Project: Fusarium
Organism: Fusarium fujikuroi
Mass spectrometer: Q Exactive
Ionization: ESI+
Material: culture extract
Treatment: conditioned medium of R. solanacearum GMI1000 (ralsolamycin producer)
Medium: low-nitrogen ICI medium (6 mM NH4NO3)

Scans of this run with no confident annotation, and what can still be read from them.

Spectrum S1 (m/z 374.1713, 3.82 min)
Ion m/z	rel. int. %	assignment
70.066	24	C4H8N+
115.076	52	C6H11O2+
116.071	100	C5H10NO2+
120.081	23	C8H10N+
135.045	24	C8H7O2+
151.039	33	C8H7O3+
179.034	42	C9H7O4+ loss of C10H17N3O
215.037	28
231.113	24	C13H15N2O2+ loss of C6H9NO3
233.047	45
ID: Best ion formula, uncertain: C19H24N3O5+. Estimated probability 0.51.

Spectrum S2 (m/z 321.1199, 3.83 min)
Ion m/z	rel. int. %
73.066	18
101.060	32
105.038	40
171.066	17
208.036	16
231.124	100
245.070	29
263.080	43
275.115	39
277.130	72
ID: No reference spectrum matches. Ranked ion formulas (unconfirmed): C14H17N4O5+ 0.31. Neutral losses: CH2O2 to 275.115. Fragments with one fitting formula: 101.060 C5H9O2+.

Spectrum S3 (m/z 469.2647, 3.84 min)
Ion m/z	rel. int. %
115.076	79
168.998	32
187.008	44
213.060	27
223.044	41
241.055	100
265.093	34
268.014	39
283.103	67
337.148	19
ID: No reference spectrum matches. No confident formula. Fragments with one fitting formula: 115.076 C6H11O2+.

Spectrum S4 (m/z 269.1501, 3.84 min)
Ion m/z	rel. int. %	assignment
68.050	10	C4H6N+
86.061	6	C4H8NO+ loss of C9H13NO3
86.097	37	C5H12N+ loss of C8H9NO4
115.076	13	C6H11O2+ loss of C7H10N2O2
153.139	15	C9H17N2+ loss of C4H4O4
157.011	11
181.134	32	C10H17N2O+ loss of C3H4O3
209.129	13	C11H17N2O2+ loss of C2H4O2
227.139	100	C11H19N2O3+ loss of C2H2O
228.142	14
ID: C13H21N2O4+; most likely C13H20N2O4 as [M+H]+. No structure assigned. Estimated probability 0.82.
Candidates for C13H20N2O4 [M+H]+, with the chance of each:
  Nigrosporaamide B, CC(=O)OC1CC2C(=O)NC(CC(C)C)C(=O)N2C1: 0.10
  not listed: 0.90

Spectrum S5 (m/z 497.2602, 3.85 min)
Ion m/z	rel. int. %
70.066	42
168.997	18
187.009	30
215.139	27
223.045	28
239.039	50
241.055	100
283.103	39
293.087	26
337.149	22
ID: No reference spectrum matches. No confident formula.

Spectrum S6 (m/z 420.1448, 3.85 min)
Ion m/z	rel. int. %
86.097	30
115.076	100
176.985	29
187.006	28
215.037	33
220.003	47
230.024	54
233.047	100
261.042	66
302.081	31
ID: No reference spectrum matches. No confident formula. Fragments with one fitting formula: 115.076 C6H11O2+, 86.097 C5H12N+.

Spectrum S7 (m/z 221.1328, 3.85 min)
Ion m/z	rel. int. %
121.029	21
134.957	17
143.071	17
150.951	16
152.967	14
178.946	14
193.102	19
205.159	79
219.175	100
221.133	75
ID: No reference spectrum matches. No confident formula. Neutral losses: C2H4 to 193.102.

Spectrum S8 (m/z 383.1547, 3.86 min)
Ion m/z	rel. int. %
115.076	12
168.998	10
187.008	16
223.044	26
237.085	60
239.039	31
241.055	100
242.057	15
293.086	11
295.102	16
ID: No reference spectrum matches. No confident formula. Fragments with one fitting formula: 115.076 C6H11O2+.

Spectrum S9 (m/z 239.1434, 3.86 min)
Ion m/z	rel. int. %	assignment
73.065	17	C4H9O+ loss of C13H10
81.034	36	C5H5O+ loss of C12H14
153.091	30
179.085	24	C14H11+ loss of C3H8O
180.093	28	C14H12+•
193.102	69	C15H13+ loss of C2H6O
199.097	20
221.133	100	C17H17+ loss of H2O
222.136	20
239.143	27	C17H19O+ (precursor)
ID: Best ion formula, uncertain: C17H19O+. Estimated probability 0.65.

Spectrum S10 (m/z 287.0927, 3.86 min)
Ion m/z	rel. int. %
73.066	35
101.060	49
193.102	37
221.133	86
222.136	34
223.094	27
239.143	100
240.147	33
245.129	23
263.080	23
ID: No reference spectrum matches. No confident formula. Fragments with one fitting formula: 101.060 C5H9O2+, 73.066 C4H9O+.

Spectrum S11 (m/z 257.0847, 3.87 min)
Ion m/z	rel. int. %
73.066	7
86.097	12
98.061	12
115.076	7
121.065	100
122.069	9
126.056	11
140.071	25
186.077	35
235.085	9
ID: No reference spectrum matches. No confident formula. Fragments with one fitting formula: 121.065 C8H9O+, 115.076 C6H11O2+.

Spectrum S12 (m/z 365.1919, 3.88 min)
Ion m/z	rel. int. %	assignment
70.066	20	C4H8N+
73.066	22	C4H9O+
101.060	55	C5H9O2+
111.045	17	C6H7O2+
115.076	20	C6H11O2+
129.055	37	C6H9O3+
201.071	92
205.082	100	C7H13N2O5+ loss of C8H16O3
219.081	19
223.092	64	C7H15N2O6+ loss of C8H14O2
ID: Best ion formula, uncertain: C15H29N2O8+. The call may need more than this one scan. Estimated probability 0.66.

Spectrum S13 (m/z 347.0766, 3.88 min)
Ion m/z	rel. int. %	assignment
73.066	9
101.060	19	C5H9O2+
122.058	10
164.068	12
227.139	19
283.134	10
285.040	100	C15H9O6+ loss of C2H6O2
285.148	11
286.043	16
329.066	40	C17H13O7+ loss of H2O
ID: Best ion formula, uncertain: C17H15O8+. Estimated probability 0.65.

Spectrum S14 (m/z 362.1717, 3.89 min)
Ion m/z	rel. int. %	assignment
70.066	100	C4H8N+
101.060	19	C5H9O2+
115.076	7	C6H11O2+
120.081	10	C8H10N+
129.055	14	C6H9O3+
201.076	9	C9H13O5+ loss of C9H11N3
215.118	7	C13H15N2O+ loss of C5H9NO4
217.050	20	C12H9O4+ loss of C6H15N3O
263.139	31	C14H19N2O3+ loss of C4H5NO2
345.144	29	C18H21N2O5+ loss of NH3
ID: C18H24N3O5+; most likely C18H23N3O5 as [M+H]+. No structure assigned. Estimated probability 0.81.

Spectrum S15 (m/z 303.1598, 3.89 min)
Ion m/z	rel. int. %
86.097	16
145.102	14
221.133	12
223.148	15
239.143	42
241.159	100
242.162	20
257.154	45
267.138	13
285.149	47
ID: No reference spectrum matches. No confident formula. Fragments with one fitting formula: 145.102 C11H13+, 86.097 C5H12N+.
